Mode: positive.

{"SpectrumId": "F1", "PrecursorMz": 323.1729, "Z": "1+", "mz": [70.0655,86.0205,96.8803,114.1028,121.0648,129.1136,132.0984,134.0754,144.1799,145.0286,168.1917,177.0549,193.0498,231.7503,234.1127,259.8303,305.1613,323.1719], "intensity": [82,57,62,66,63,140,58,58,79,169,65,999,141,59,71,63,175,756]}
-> Best ion formula, uncertain: C15H23N4O4+. A better scan would help confirm this. Elutes at 2.0 min.
Peak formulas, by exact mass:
- 70.0655 C4H8N+
- 114.1028 C5H12N3+
- 121.0648 C8H9O+
- 129.1136 C5H13N4+ loss of C10H10O4
- 145.0286 C9H5O2+ loss of C6H18N4O2
- 177.0549 C10H9O3+ loss of C5H14N4O
- 193.0498 C10H9O4+ loss of C5H14N4
- 234.1127 C13H16NO3+ loss of C2H7N3O
- 305.1613 C15H21N4O3+ loss of H2O
- 323.1719 C15H23N4O4+ (precursor)

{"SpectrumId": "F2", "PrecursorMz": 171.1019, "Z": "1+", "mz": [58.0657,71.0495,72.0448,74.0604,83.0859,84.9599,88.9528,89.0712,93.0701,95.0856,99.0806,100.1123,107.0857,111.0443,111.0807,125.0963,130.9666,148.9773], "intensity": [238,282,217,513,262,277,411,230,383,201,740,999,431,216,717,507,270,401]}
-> Likely formula C9H14O3 ([M+H]+, ion C9H15O3+). Elutes at 2.0 min.
Peak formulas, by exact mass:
- 71.0495 C4H7O+ loss of C5H8O2
- 83.0859 C6H11+ loss of C3H4O3
- 93.0701 C7H9+ loss of C2H6O3
- 95.0856 C7H11+ loss of C2H4O3
- 99.0806 C6H11O+ loss of C3H4O2
- 107.0857 C8H11+ loss of CH2O2 + H2O
- 111.0443 C6H7O2+ loss of C3H8O
- 111.0807 C7H11O+ loss of C2H4O2
- 125.0963 C8H13O+ loss of CH2O2

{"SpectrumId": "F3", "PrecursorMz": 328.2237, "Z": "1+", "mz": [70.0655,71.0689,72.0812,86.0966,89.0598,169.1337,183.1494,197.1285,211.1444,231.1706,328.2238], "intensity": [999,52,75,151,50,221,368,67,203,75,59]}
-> [M+H]+ of C16H29N3O4; a weak lead is CCC(C)C(NC(=O)C1CCCN1C(=O)C(N)C(C)C)C(=O)O or something close to it. Elutes at 2.2 min.
Ranked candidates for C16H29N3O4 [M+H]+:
- Ile-Pro-Val, CCC(C)C(N)C(=O)N1CCCC1C(=O)NC(C(=O)O)C(C)C: 0.28
- Leu-Pro-Val, CC(C)CC(N)C(=O)N1CCCC1C(=O)NC(C(=O)O)C(C)C: 0.10
- CCC(C)C(NC(=O)C1CCCN1C(=O)C(N)C(C)C)C(=O)O: 0.03
- none of these: 0.59
Peak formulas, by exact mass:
- 70.0655 C4H8N+
- 72.0812 C4H10N+
- 86.0966 C5H12N+
- 169.1337 C9H17N2O+ loss of C7H13NO3
- 183.1494 C10H19N2O+ loss of C6H11NO3
- 197.1285 C10H17N2O2+ loss of C6H13NO2
- 211.1444 C11H19N2O2+ loss of C5H11NO2
- 231.1706 C11H23N2O3+ loss of C5H7NO
- 328.2238 C16H30N3O4+ (precursor)

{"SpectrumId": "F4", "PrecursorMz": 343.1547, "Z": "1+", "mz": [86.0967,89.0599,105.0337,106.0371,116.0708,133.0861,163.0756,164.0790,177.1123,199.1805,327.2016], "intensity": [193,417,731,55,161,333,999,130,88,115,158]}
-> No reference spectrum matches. Formula: undetermined. By mass alone: 133.0861 C6H13O3+, 116.0708 C5H10NO2+, 89.0599 C4H9O2+, 86.0967 C5H12N+. Commonly read as 133.0861 (polyethylene glycol unit), 89.0599 (polyethylene glycol unit), 86.0967 (leucine or isoleucine immonium), though other structures fit. Elutes at 2.1 min.

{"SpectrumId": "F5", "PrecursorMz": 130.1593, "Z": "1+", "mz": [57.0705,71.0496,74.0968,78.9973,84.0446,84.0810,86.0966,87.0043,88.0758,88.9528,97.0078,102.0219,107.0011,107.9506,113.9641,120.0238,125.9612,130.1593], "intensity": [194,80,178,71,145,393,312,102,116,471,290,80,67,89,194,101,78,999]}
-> Best ion formula, uncertain: C8H20N+. A better scan would help confirm this. Elutes at 2.2 min.

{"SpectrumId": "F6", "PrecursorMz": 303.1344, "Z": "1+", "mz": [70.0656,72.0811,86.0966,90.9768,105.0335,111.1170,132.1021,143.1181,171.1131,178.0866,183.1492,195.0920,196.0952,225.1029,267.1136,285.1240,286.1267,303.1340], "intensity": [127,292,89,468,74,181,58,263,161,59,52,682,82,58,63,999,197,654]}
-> [M+H]+ of C16H18N2O4; best candidate, uncertain: Aspergillspin B, OCC(O)C(O)CC(O)c1nccc2c1[nH]c1ccccc12. Elutes at 2.0 min.
Ranked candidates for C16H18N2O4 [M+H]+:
- Aspergillspin B, OCC(O)C(O)CC(O)c1nccc2c1[nH]c1ccccc12: 0.50
- none of these: 0.50
Peak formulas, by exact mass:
- 70.0656 C4H8N+
- 72.0811 C4H10N+
- 86.0966 C5H12N+
- 105.0335 C7H5O+ loss of C9H14N2O3
- 111.1170 C8H15+ loss of C8H4N2O4
- 132.1021 C6H14NO2+ loss of C10H5NO2
- 171.1131 C8H15N2O2+ loss of C8H4O2
- 178.0866 C10H12NO2+ loss of C6H7NO2
- 195.0920 C13H11N2+ loss of C3H8O4
- 225.1029 C14H13N2O+ loss of C2H6O3
- 267.1136 C16H15N2O2+ loss of 2 H2O
- 285.1240 C16H17N2O3+ loss of H2O
- 303.1340 C16H19N2O4+ (precursor)

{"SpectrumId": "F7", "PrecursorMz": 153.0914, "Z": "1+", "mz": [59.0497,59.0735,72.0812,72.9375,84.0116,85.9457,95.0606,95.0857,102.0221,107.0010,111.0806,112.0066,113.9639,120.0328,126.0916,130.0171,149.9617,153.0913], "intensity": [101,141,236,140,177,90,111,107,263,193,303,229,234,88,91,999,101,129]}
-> Likely formula C9H12O2 ([M+H]+, ion C9H13O2+). Some main peaks are unassigned, so the spectrum may be mixed. Elutes at 2.1 min.

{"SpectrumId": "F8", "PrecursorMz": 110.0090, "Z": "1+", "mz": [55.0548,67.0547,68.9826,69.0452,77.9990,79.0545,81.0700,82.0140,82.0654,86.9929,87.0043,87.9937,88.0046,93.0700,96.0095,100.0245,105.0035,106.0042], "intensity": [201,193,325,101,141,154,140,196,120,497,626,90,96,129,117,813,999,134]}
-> Likely magnesium adduct ion: MgC3H4NO2+. Elutes at 2.2 min.

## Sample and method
Species: Mus musculus
Acquired on: Q Exactive
Method: C18 positive mode DDA Q Exactive
Material: feces
Title: Maternal Infant Mouse Antibiotics
Keywords: antibiotics, milk
